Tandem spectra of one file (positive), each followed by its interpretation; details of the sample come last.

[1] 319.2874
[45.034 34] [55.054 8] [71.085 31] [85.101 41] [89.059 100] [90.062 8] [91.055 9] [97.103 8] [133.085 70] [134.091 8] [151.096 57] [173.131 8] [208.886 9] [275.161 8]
Tentatively Triethylene Glycol Monododecyl Ether, CCCCCCCCCCCCOCCOCCOCCO or a related isomer (C18H38O4, [M+H]+). Estimated probability 0.58. RT 10.5 min.
Peaks:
151.096 C6H15O4+ (C12H24 lost)
91.055 C7H7+
85.101 C6H13+
71.085 C5H11+
55.054 C4H7+
45.034 C2H5O+
Chance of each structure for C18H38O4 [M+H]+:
Triethylene Glycol Monododecyl Ether, CCCCCCCCCCCCOCCOCCOCCO: 0.22
none of these: 0.78

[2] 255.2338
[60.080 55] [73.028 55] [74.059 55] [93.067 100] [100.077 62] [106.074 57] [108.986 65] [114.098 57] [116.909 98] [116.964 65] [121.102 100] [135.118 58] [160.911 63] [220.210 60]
Ion formula probably C16H31O2+. Much of the strong signal is not assigned to this ion. RT 10.5 min.

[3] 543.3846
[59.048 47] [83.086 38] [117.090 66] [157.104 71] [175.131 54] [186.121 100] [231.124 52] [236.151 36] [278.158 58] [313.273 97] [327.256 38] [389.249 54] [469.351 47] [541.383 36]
By mass alone: 83.086 C6H11+. No confident formula. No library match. RT 10.6 min.

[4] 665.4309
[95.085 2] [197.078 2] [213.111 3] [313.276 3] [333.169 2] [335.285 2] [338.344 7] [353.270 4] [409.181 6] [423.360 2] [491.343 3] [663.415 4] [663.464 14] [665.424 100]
By mass alone: 95.085 C7H11+. No confident formula. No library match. RT 10.8 min.

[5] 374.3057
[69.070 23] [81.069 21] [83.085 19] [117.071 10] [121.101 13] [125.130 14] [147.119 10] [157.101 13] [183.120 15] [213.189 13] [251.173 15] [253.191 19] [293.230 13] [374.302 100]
Composition C22H41NNaO2+; not identified further. This ion alone may not settle the call. RT 10.8 min.

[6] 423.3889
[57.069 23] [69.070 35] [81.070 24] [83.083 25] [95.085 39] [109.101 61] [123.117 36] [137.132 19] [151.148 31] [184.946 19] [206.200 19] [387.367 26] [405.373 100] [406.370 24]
Neutral losses: H2O to 405.373. By mass alone: 151.148 C11H19+, 137.132 C10H17+, 123.117 C9H15+, 109.101 C8H13+, 95.085 C7H11+, 81.070 C6H9+, 69.070 C5H9+, 57.069 C4H9+. Ranked ion formulas (unconfirmed): C27H51O3+ (score 0.35, explains 57%). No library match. RT 10.9 min.

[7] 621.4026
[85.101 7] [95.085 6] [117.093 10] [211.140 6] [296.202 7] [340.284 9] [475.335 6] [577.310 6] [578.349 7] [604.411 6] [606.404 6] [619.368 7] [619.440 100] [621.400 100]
By mass alone: 95.085 C7H11+, 85.101 C6H13+. No confident formula. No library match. RT 11.0 min.

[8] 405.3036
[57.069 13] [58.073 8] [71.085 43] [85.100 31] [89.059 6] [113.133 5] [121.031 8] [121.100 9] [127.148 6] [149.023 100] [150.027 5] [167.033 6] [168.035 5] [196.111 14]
Ion C25H41O4+, likely [M+H]+ of C25H40O4; structure open. Estimated probability 0.81. RT 11.1 min.
Peaks:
167.033 C8H7O4+
149.023 C8H5O3+
127.148 C9H19+
121.100 C9H13+
113.133 C8H17+
85.100 C6H13+
71.085 C5H11+
57.069 C4H9+
Chance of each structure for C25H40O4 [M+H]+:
CCCCCCCCCCCOC(=O)c1ccccc1C(=O)OC(CC)C(C)C: 0.11
CC(C)CCCCCCOC(=O)c1ccccc1C(=O)OCCCCCC(C)C: 0.05
1-O-decyl 2-O-heptan-3-yl benzene-1,2-dicarboxylate, CCCCCCCCCCOC(=O)c1ccccc1C(=O)OC(CC)CCCC: 0.04
1-O-nonyl 2-O-octan-3-yl benzene-1,2-dicarboxylate, CCCCCCCCCOC(=O)c1ccccc1C(=O)OC(CC)CCCCC: 0.04
2-(14-methylhexadecoxycarbonyl)benzoic acid, CCC(C)CCCCCCCCCCCCCOC(=O)c1ccccc1C(=O)O: 0.04
none of these: 0.72

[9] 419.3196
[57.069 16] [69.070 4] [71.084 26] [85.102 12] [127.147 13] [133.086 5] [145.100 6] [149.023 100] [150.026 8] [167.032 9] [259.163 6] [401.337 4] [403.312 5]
Ranked ion formulas (unconfirmed): C26H43O4+ (score 0.76, explains 56%). Under C26H43O4+: main product ions: 149.023 C8H5O3+, 145.100 C11H13+, 127.147 C9H19+, 85.102 C6H13+, 71.084 C5H11+, 69.070 C5H9+. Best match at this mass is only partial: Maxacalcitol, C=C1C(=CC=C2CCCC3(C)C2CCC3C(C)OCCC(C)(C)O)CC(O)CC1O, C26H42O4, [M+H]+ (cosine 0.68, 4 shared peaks). RT 11.2 min.

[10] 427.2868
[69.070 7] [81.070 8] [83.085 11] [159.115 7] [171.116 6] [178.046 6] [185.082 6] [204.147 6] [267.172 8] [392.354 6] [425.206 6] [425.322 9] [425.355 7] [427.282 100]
Composition C25H40NaO4+; not identified further. This ion alone may not settle the call. RT 11.2 min.

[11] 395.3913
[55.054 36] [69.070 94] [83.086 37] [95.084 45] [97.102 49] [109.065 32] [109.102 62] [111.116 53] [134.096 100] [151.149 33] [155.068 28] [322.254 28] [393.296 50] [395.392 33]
Ion formula probably C26H51O2+. RT 11.3 min.

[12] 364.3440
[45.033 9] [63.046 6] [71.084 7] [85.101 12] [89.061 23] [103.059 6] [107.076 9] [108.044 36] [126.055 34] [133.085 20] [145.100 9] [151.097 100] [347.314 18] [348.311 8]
Ion formula probably C20H46NO4+. Estimated probability 0.70. RT 11.4 min.
Peaks:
348.311 C19H42NO4+ (CH4 lost)
347.314 C20H43O4+ (NH3 lost)
151.097 C6H15O4+
85.101 C6H13+
71.084 C5H11+
45.033 C2H5O+
Chance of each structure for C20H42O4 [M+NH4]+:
2-[2-(2-tetradecoxyethoxy)ethoxy]ethanol, CCCCCCCCCCCCCCOCCOCCOCCO: 0.43
none of these: 0.57

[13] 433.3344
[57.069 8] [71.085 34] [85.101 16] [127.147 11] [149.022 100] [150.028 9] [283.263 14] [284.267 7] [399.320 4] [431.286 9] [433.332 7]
Ion C27H45O4+, likely [M+H]+ of C27H44O4; structure open. Estimated probability 0.84. RT 11.5 min.
Peaks:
433.332 C27H45O4+ (precursor)
283.263 C18H35O2+ (C9H10O2 lost)
149.022 C8H5O3+
127.147 C9H19+
85.101 C6H13+
71.085 C5H11+
57.069 C4H9+

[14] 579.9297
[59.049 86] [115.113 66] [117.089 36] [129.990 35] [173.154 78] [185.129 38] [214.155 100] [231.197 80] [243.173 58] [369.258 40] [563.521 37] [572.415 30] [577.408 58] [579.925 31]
By mass alone: 173.154 C10H21O2+, 59.049 C3H7O+. No confident formula. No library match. RT 11.7 min.

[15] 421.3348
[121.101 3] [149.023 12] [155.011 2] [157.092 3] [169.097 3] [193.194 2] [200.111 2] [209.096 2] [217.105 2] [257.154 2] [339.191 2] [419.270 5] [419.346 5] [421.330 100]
Ion formula probably C26H45O4+. RT 11.8 min.

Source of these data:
Instrument: Xevo G2 Q-Tof
This injection: run type: medium control
Project: Stachybotrys at
Accession: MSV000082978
